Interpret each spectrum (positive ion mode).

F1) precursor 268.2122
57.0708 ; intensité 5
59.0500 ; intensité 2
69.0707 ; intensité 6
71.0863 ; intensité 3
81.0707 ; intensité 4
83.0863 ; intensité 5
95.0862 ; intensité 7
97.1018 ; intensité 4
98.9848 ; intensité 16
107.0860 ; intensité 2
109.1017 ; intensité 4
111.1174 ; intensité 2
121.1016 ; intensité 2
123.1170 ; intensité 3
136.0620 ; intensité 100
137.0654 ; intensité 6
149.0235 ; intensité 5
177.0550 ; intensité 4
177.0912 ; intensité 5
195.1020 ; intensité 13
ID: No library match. No confident formula. RT = 956 s

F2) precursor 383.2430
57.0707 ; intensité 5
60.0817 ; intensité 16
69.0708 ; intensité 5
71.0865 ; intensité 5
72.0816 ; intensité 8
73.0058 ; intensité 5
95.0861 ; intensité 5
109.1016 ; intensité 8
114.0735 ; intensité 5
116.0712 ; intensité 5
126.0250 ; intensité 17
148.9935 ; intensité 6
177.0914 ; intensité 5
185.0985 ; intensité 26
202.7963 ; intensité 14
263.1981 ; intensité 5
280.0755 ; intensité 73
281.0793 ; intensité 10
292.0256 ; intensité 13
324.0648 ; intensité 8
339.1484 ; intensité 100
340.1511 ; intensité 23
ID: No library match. No confident formula. Low-mass fragments fit 109.1016 C8H13+, 95.0861 C7H11+, 72.0816 C4H10N+, 69.0708 C5H9+, 60.0817 C3H10N+, 57.0707 C4H9+. RT = 1054 s

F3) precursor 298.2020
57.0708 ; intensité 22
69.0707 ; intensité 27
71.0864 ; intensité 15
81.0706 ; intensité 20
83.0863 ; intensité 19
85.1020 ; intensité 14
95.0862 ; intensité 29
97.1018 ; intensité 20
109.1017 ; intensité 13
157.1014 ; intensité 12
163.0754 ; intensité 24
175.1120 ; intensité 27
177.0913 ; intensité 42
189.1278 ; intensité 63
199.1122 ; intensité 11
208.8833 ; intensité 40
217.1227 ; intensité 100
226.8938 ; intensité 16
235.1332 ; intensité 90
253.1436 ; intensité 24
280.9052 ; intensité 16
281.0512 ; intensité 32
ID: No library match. No confident formula. Low-mass fragments fit 109.1017 C8H13+, 97.1018 C7H13+, 95.0862 C7H11+, 85.1020 C6H13+, 83.0863 C6H11+, 81.0706 C6H9+, 71.0864 C5H11+, 69.0707 C5H9+, 57.0708 C4H9+. RT = 994 s

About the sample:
Species: Aspergillus aculeatus
Instrument: Q Exactive
Study: FAC-MS A terreus
